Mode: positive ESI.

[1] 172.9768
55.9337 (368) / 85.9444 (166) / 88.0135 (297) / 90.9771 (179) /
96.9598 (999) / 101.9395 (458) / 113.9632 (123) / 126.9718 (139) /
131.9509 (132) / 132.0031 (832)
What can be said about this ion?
Reads as inorganic or metal-containing ion. Estimated probability 0.80. Elutes at 1.3 min.

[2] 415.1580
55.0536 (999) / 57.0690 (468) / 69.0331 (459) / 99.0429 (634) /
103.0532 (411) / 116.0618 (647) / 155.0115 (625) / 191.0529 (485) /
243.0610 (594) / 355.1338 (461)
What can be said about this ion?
By mass alone: 57.0690 C4H9+, 55.0536 C4H7+. Elutes at 1.4 min.

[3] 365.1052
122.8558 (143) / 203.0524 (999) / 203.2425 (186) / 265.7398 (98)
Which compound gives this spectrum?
Tentative composition C12H22NaO11+. Likely class: Organooxygen compounds. Estimated probability 0.54. Elutes at 0.5 min.
Peak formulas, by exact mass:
  203.0524: C6H12NaO6+

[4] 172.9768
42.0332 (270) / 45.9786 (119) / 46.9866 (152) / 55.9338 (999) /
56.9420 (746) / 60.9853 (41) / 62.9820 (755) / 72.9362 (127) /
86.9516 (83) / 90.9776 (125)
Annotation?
Reads as inorganic or metal-containing ion. Estimated probability 0.80. Elutes at 0.4 min.

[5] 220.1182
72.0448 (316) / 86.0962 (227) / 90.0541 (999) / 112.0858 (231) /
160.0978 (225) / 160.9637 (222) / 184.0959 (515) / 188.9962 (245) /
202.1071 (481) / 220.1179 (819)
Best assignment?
Likely pantothenic acid, CC(C)(CO)C(O)C(=O)NCCC(=O)O (C9H17NO5, [M+H]+). Estimated probability 0.78. Elutes at 0.7 min.
Peak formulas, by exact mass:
  220.1179: C9H18NO5+ precursor
  202.1071: C9H16NO4+ loss of H2O
  184.0959: C9H14NO3+ loss of 2 H2O
  90.0541: C3H8NO2+
  86.0962: C5H12N+
  72.0448: C3H6NO+
Possible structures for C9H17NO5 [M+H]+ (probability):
  pantothenic acid, CC(C)(CO)C(O)C(=O)NCCC(=O)O: 78%
  not listed: 22%

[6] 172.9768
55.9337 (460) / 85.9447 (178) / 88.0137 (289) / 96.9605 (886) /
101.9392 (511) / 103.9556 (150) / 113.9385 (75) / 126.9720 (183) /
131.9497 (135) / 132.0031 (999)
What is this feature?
Reads as inorganic or metal-containing ion. Estimated probability 0.80. Elutes at 0.0 min.

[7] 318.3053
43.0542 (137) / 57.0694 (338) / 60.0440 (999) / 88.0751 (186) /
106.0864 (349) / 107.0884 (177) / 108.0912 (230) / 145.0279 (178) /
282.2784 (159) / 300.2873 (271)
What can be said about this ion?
By mass alone: 106.0864 C4H12NO2+, 88.0751 C4H10NO+, 60.0440 C2H6NO+, 57.0694 C4H9+, 43.0542 C3H7+. Elutes at 1.7 min.

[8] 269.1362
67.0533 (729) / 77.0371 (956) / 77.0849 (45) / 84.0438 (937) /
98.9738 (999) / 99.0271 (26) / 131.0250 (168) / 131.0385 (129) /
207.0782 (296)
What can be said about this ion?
Tentative composition C12H22NaO5+. This ion alone may not settle the call. Much of the strong signal is not assigned to this ion. Elutes at 1.7 min.

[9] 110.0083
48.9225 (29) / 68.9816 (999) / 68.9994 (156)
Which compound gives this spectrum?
Tentative composition CH4NO5+. This scan alone may not settle the call. Much of the strong signal is not assigned to this ion. Elutes at 0.4 min.

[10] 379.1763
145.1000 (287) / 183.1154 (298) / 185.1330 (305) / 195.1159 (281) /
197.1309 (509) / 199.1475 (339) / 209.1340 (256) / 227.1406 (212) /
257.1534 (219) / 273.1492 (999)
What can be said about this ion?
Tentative composition C20H27O7+. May be an in-source fragment. Estimated probability 0.83. Elutes at 1.5 min.
Peak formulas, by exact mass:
  273.1492: C17H21O3+
  257.1534: C17H21O2+
  199.1475: C15H19+
  197.1309: C15H17+
  195.1159: C15H15+
  185.1330: C14H17+
  183.1154: C14H15+
  145.1000: C11H13+

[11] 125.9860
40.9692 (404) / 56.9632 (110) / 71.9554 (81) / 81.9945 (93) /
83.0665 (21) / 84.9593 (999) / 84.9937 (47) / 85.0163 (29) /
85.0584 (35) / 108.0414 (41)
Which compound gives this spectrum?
Reads as inorganic or metal-containing ion. Estimated probability 0.80. Elutes at 1.1 min.

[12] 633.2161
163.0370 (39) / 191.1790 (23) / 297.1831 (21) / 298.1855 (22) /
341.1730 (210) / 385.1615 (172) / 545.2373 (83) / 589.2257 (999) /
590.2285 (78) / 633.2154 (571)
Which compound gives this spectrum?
Ion C29H38NaO14+, likely [M+Na]+ of C29H38O14; structure open. Estimated probability 0.89. Elutes at 1.7 min.
Peak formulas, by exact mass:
  633.2154: C29H38NaO14+ precursor
  589.2257: C28H38NaO12+ loss of CO2

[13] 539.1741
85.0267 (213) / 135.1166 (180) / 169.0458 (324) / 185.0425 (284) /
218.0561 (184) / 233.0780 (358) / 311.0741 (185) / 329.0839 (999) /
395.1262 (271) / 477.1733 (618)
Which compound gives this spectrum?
Tentative composition C23H32NaO13+. This scan alone may not settle the call. Estimated probability 0.76. Elutes at 1.5 min.
Peak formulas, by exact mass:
  477.1733: C22H30NaO10+ loss of CH2O3
  233.0780: C11H14NaO4+
  218.0561: C12H10O4+•
  185.0425: C6H10NaO5+
  169.0458: C6H10NaO4+
  135.1166: C10H15+
  85.0267: C2H6NaO2+

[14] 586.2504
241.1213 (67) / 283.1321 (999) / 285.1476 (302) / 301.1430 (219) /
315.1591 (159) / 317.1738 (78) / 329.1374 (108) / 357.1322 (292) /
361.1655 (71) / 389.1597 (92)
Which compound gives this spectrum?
Ion C27H40NO13+, likely [M+NH4]+ of C27H36O13; structure open. Estimated probability 0.70. Elutes at 1.6 min.
Peak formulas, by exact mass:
  389.1597: C21H25O7+
  361.1655: C20H25O6+
  329.1374: C19H21O5+
  317.1738: C19H25O4+
  315.1591: C19H23O4+
  301.1430: C18H21O4+
  285.1476: C18H21O3+
  283.1321: C18H19O3+
  241.1213: C16H17O2+

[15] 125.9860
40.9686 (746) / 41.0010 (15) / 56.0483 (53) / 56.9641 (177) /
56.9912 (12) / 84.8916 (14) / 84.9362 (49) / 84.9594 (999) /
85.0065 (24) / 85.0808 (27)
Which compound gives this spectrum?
Reads as inorganic or metal-containing ion. Estimated probability 0.80. Elutes at 0.1 min.

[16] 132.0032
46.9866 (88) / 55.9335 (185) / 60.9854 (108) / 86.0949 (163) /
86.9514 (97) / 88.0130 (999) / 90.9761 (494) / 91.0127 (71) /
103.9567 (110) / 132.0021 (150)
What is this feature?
Reads as salt cluster ion (C3H4NO2Na2+). This scan alone may not settle the call. Estimated probability 0.95. Elutes at 0.4 min.

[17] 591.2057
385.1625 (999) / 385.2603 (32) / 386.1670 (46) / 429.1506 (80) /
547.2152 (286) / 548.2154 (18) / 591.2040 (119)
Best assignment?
Tentative composition C27H36NaO13+. This ion alone may not settle the call. Estimated probability 0.70. Elutes at 1.6 min.
Peak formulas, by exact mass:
  591.2040: C27H36NaO13+ precursor
  547.2152: C26H36NaO11+ loss of CO2
  429.1506: C21H26NaO8+

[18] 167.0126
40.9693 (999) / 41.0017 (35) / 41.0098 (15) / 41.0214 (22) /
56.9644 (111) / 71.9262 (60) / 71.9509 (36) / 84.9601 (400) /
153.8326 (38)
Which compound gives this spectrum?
Reads as inorganic or metal-containing ion. Estimated probability 0.80. Elutes at 1.2 min.

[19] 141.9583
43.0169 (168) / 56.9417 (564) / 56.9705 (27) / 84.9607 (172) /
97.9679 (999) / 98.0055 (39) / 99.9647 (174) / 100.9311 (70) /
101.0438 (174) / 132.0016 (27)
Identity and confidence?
Reads as inorganic or metal-containing ion. Estimated probability 0.80. Elutes at 0.2 min.

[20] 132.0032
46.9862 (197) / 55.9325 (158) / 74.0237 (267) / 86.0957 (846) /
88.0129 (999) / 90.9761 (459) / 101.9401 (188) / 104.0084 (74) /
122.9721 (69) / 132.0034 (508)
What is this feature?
Reads as salt cluster ion (C3H4NO2Na2+). This scan alone may not settle the call. Estimated probability 0.95. Elutes at 1.1 min.

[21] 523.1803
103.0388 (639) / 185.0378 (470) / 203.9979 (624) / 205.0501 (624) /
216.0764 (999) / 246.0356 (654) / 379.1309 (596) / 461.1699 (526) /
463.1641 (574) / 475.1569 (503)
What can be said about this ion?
Ion C23H32NaO12+, likely [M+Na]+ of C23H32O12; structure open. This scan alone may not settle the call. Estimated probability 0.89. Elutes at 1.5 min.
Peak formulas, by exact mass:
  475.1569: C22H28NaO10+ loss of CH4O2
  205.0501: C11H9O4+
  103.0388: C4H7O3+
Possible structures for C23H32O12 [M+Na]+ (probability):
  C=CCc1cc(OC)c(OC2OC(COC(=O)CC(C)(O)CC(=O)O)C(O)C(O)C2O)c(OC)c1 (in silico): 13%
  not listed: 87%

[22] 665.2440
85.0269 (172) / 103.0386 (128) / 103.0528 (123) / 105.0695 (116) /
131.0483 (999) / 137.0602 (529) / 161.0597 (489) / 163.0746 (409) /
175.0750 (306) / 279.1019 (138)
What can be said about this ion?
Ion C32H41O15+, likely [M+H]+ of C32H40O15; structure open. Estimated probability 0.75. Elutes at 1.4 min.
Peak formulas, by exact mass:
  279.1019: C18H15O3+
  175.0750: C11H11O2+
  163.0746: C10H11O2+
  161.0597: C10H9O2+
  137.0602: C8H9O2+
  131.0483: C9H7O+
  105.0695: C8H9+
  103.0528: C8H7+
  103.0386: C4H7O3+

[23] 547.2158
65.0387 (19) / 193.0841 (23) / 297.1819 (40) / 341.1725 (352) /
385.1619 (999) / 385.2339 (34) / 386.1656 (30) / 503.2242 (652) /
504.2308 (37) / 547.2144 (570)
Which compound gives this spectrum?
Ion C26H36NaO11+, likely [M+Na]+ of C26H36O11; structure open. Estimated probability 0.82. Elutes at 1.6 min.
Peak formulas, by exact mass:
  547.2144: C26H36NaO11+ precursor
  503.2242: C25H36NaO9+ loss of CO2
  385.1619: C20H26NaO6+

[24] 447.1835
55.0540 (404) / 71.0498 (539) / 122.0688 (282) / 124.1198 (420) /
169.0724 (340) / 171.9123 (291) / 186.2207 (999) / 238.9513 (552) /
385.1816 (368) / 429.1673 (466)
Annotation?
By mass alone: 71.0498 C4H7O+, 55.0540 C4H7+. Elutes at 1.3 min.

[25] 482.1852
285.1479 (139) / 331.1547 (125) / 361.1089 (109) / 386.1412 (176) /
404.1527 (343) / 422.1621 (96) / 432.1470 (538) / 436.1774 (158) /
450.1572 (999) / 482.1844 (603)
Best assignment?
Ion C23H32NO8S+, likely [M+H]+ of C23H31NO8S; structure open. Estimated probability 0.73. Elutes at 1.4 min.
Peak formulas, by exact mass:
  482.1844: C23H32NO8S+ precursor
  450.1572: C22H28NO7S+ loss of CH4O
  436.1774: C22H30NO6S+ loss of CH2O2
  432.1470: C22H26NO6S+ loss of CH6O2
  422.1621: C21H28NO6S+ loss of C2H4O2
  404.1527: C21H26NO5S+ loss of C2H6O3
  386.1412: C21H24NO4S+ loss of C2H8O4
  361.1089: C19H21O5S+
  285.1479: C18H21O3+

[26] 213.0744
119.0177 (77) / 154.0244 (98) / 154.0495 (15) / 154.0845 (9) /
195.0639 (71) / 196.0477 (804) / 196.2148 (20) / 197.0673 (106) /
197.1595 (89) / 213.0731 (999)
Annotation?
Ion C9H10N4NaO+, likely [M+Na]+ of C9H10N4O; structure open. This scan alone may not settle the call. Estimated probability 0.75. Elutes at 0.5 min.
Peak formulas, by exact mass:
  213.0731: C9H10N4NaO+ precursor
  196.0477: C9H7N3NaO+ loss of NH3
  195.0639: C9H8N4Na+ loss of H2O

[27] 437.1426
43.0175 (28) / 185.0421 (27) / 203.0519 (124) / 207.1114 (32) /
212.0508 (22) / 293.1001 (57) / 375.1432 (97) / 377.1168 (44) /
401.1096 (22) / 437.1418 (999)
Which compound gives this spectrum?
Tentative composition C19H26NaO10+. This scan alone may not settle the call. Estimated probability 0.78. Elutes at 1.5 min.
Peak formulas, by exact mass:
  437.1418: C19H26NaO10+ precursor
  377.1168: C17H22NaO8+ loss of C2H4O2
  203.0519: C6H12NaO6+
  185.0421: C6H10NaO5+
  43.0175: C2H3O+
Possible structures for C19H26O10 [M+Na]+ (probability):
  CC(O)(CC(=O)O)CC(=O)OCC1OC(OCc2ccccc2)C(O)C(O)C1O: 13%
  not listed: 87%

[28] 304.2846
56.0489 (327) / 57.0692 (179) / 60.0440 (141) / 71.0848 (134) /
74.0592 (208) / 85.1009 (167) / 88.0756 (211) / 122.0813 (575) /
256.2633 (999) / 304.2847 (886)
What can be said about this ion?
[M+H]+ of C17H37NO3; a weak lead is N,N-bis(2-hydroxyethyl)tridecan-1-amine oxide, CCCCCCCCCCCCC[N+]([O-])(CCO)CCO or something close to it. Likely class: Organonitrogen compounds. Estimated probability 0.54. Elutes at 1.7 min.
Peak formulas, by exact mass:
  304.2847: C17H38NO3+ precursor
  256.2633: C16H34NO+ loss of CH4O2
  122.0813: C4H12NO3+
  88.0756: C4H10NO+
  85.1009: C6H13+
  74.0592: C3H8NO+
  71.0848: C5H11+
  60.0440: C2H6NO+
  57.0692: C4H9+
  56.0489: C3H6N+
Possible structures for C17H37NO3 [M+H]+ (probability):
  N,N-bis(2-hydroxyethyl)tridecan-1-amine oxide, CCCCCCCCCCCCC[N+]([O-])(CCO)CCO: 54%
  not listed: 46%

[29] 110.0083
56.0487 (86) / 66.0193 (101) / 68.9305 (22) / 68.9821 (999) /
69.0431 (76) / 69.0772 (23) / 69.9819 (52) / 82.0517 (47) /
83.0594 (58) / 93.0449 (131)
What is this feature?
Tentative composition CH4NO5+. This scan alone may not settle the call. Much of the strong signal is not assigned to this ion. Elutes at 0.4 min.

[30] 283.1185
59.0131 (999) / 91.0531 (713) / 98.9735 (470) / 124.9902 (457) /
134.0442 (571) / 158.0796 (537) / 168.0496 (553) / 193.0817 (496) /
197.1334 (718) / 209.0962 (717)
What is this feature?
By mass alone: 59.0131 C2H3O2+. Elutes at 1.6 min.

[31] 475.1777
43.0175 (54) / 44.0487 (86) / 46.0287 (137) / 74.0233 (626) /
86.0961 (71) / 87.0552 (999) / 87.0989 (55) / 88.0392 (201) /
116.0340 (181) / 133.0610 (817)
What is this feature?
By mass alone: 116.0340 C4H6NO3+, 88.0392 C3H6NO2+, 87.0552 C3H7N2O+, 86.0961 C5H12N+, 74.0233 C2H4NO2+, 44.0487 C2H6N+, 43.0175 C2H3O+. Tentative formulas, best first: C17H27N6O10+ (88% of fragment height). Elutes at 0.5 min.

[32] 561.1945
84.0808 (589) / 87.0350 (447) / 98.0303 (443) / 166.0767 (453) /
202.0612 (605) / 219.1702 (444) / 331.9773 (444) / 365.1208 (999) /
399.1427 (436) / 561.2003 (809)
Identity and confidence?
Losses from the precursor: C6H10O5 to 399.1427. By mass alone: 84.0808 C5H10N+. Commonly read as 84.0808 (lysine or pipecolate immonium), though other structures fit. Elutes at 1.3 min.

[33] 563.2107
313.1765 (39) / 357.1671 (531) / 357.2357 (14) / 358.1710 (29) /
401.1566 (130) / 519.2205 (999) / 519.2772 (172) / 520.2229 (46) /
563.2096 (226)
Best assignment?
Tentative composition C26H36NaO12+. This scan alone may not settle the call. Estimated probability 0.77. Elutes at 1.4 min.
Peak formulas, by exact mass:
  563.2096: C26H36NaO12+ precursor
  519.2205: C25H36NaO10+ loss of CO2
  401.1566: C20H26NaO7+

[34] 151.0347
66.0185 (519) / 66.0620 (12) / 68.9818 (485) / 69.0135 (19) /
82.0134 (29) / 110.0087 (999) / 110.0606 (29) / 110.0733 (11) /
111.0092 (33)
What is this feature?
Tentative composition C3H7N2O5+. This ion alone may not settle the call. Estimated probability 0.73. Elutes at 0.4 min.
Peak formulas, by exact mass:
  110.0087: CH4NO5+ loss of C2H3N

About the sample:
Organism or sample type: Thapsia garganica
Preparation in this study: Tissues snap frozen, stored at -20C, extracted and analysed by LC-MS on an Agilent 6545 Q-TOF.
Study: Thapsia Chemical Defense
